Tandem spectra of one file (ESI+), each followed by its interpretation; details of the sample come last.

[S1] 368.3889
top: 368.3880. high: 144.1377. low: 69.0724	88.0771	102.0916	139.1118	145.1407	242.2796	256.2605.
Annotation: [M+H]+ of C24H49NO; a weak lead is 14-methyl-N-octylpentadecanamide, CCCCCCCCNC(=O)CCCCCCCCCCCCC(C)C or something close to it. Likely class: Fatty Acyls. (p = 0.51). Retention 10.4 min.

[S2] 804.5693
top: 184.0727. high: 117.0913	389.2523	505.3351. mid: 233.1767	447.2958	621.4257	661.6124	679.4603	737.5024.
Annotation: Tentative composition C43H83NO10P+. A better scan would help confirm this. (p = 0.65). Retention 10.4 min.

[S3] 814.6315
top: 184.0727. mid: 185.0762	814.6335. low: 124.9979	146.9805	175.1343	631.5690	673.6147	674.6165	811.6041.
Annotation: Ion C46H89NO8P+, likely [M+H]+ of C46H88NO8P; structure open. Likely class: Glycerophospholipids. (p = 0.86). Retention 10.4 min.

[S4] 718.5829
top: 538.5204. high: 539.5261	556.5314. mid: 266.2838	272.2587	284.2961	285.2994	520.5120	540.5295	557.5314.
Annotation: Mass differences fit C6H10O5 to 556.5314, C6H12O6 to 538.5204. Probably HexCer 34:0;O3, C40H79NO9, as [M+H]+. (p = 0.76). Retention 10.5 min.

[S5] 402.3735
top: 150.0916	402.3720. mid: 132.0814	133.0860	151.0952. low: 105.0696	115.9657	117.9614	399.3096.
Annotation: Ion C27H48NO+, likely [M+H]+ of C27H47NO; structure open. (p = 0.78). Retention 10.5 min.
Possible structures for C27H47NO [M+H]+ (probability): 0.18 N-octadecyl-3-phenylpropanamide, CCCCCCCCCCCCCCCCCCNC(=O)CCc1ccccc1; 0.11 CCCCCCCCCCCCCCCCCCNC(=O)c1ccc(CC)cc1 (in silico); 0.71 other

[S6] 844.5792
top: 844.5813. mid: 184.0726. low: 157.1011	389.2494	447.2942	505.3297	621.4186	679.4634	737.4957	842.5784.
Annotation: Tentative composition C47H84NNaO8P+. This ion alone may not settle the call. (p = 0.85). Retention 10.6 min.

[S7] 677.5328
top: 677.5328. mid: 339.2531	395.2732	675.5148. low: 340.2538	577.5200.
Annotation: Reads as inorganic or metal-containing ion. (p = 0.80). Retention 10.7 min.

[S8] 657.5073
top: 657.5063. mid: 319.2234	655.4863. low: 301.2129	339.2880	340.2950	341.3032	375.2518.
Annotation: The ion is C39H70NaO6+. Likely class: Glycerolipids. (p = 0.97). Retention 10.8 min.

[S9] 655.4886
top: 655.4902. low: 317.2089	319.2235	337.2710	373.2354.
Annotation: Tentative composition C39H68NaO6+. Retention 10.9 min.

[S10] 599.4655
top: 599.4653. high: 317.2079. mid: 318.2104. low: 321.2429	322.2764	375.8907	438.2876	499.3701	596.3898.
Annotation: Ion C36H64NaO5+, likely [M+Na]+ of C36H64O5; structure open. Likely class: Fatty Acyls. (p = 0.72). Retention 11.0 min.

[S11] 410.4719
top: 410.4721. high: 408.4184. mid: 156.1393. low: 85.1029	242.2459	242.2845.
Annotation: Tentative composition C28H60N+. A better scan would help confirm this. Retention 11.0 min.

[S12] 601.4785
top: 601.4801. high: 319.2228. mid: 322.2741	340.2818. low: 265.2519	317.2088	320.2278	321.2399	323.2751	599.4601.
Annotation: Tentative composition C36H66NaO5+. A better scan would help confirm this. Retention 11.1 min.

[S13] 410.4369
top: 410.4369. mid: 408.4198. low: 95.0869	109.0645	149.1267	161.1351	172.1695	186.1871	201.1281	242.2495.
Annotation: Tentative composition C27H56NO+. A better scan would help confirm this. Retention 11.1 min.

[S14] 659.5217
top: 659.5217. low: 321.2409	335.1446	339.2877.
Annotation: Tentative composition C39H72NaO6+. A better scan would help confirm this. (p = 0.71). Retention 11.5 min.

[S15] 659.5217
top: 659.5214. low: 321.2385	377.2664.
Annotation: Tentative composition C39H72NaO6+. (p = 0.72). Retention 11.6 min.

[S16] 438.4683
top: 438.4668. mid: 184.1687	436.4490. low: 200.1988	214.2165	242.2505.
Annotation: Tentative composition C29H60NO+. Retention 11.8 min.

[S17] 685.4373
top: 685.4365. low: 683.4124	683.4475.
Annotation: The ion is C42H63NaO4P+. This ion alone may not settle the call. Retention 11.8 min.

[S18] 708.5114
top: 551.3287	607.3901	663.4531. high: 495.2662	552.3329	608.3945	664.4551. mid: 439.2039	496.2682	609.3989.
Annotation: Mass differences fit C2H7N to 663.4531. Candidate ion formulas, none certain: C44H71NO4P+, score 0.14. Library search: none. Retention 11.8 min.

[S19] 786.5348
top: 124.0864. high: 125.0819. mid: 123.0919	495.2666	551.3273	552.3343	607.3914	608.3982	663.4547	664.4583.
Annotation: By mass alone: 125.0819 C5H9N4+, 124.0864 C6H10N3+, 123.0919 C7H11N2+. No confident formula. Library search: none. Retention 11.9 min.

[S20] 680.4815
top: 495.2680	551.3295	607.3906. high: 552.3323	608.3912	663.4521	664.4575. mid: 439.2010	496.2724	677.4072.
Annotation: Mass differences fit NH3 to 663.4521. [M+NH4]+ of C42H63O4P, probably Tris(2,4-di-tert-butylphenyl)phosphate, CC(C)(C)c1ccc(OP(=O)(Oc2ccc(C(C)(C)C)cc2C(C)(C)C)Oc2ccc(C(C)(C)C)cc2C(C)(C)C)c(C(C)(C)C)c1. Likely class: Organic phosphoric acids and derivatives. (p = 0.80). Retention 11.9 min.
Possible structures for C42H63O4P [M+NH4]+ (probability): 0.80 Tris(2,4-di-tert-butylphenyl)phosphate, CC(C)(C)c1ccc(OP(=O)(Oc2ccc(C(C)(C)C)cc2C(C)(C)C)Oc2ccc(C(C)(C)C)cc2C(C)(C)C)c(C(C)(C)C)c1; 0.20 other

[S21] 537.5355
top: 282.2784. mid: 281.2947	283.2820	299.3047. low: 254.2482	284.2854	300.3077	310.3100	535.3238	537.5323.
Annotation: [M+H]+ of C34H68N2O2; a weak lead is N-[2-(hexadecanoylamino)ethyl]hexadecanamide, CCCCCCCCCCCCCCCC(=O)NCCNC(=O)CCCCCCCCCCCCCCC or something close to it. Likely class: Fatty Acyls. (p = 0.68). Retention 12.0 min.
Possible structures for C34H68N2O2 [M+H]+ (probability): 0.68 N-[2-(hexadecanoylamino)ethyl]hexadecanamide, CCCCCCCCCCCCCCCC(=O)NCCNC(=O)CCCCCCCCCCCCCCC; 0.32 other

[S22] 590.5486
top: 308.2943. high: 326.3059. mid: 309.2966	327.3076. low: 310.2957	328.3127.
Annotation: [M+H]+ of C38H71NO3; a weak lead is 2-[(9Z)-octadecenoylamino]ethyl (9Z)-octadecenoate, CCCCCCCCC=CCCCCCCCC(=O)NCCOC(=O)CCCCCCCC=CCCCCCCCC or something close to it. Likely class: Fatty Acyls. (p = 0.61). Retention 12.6 min.
Possible structures for C38H71NO3 [M+H]+ (probability): 0.61 2-[(9Z)-octadecenoylamino]ethyl (9Z)-octadecenoate, CCCCCCCCC=CCCCCCCCC(=O)NCCOC(=O)CCCCCCCC=CCCCCCCCC; 0.39 other

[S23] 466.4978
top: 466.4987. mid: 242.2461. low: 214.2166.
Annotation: Tentative composition C31H64NO+. A better scan would help confirm this. (p = 0.85). Retention 12.6 min.

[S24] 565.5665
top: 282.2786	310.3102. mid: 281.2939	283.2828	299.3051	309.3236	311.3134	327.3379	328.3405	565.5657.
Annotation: [M+H]+ of C36H72N2O2; a weak lead is N-[2-(hexadecanoylamino)ethyl]octadecanamide, CCCCCCCCCCCCCCCCCC(=O)NCCNC(=O)CCCCCCCCCCCCCCC or something close to it. Likely class: Fatty Acyls. (p = 0.64). Retention 13.1 min.
Possible structures for C36H72N2O2 [M+H]+ (probability): 0.64 N-[2-(hexadecanoylamino)ethyl]octadecanamide, CCCCCCCCCCCCCCCCCC(=O)NCCNC(=O)CCCCCCCCCCCCCCC; 0.36 other

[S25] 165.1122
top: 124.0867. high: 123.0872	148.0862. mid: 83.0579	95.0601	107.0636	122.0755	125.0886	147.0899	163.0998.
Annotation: Mass differences fit NH3 to 148.0862. By mass alone: 148.0862 C8H10N3+, 95.0601 C5H7N2+. No confident formula. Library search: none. Retention 13.1 min.

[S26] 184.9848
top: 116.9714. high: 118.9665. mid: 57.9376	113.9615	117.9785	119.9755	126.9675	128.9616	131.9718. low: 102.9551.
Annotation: Reads as inorganic or metal-containing ion. (p = 0.80). Retention 13.2 min.

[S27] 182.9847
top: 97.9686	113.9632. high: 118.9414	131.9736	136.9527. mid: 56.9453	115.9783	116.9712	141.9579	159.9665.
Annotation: Reads as inorganic or metal-containing ion. (p = 0.80). Retention 13.4 min.

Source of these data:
Source given for the study: food metagenome
MS platform: maXis
Method: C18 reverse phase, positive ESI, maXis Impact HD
Extract: ethanol-water
Material: food
Study: GFOP - Food - Plate1-26;28
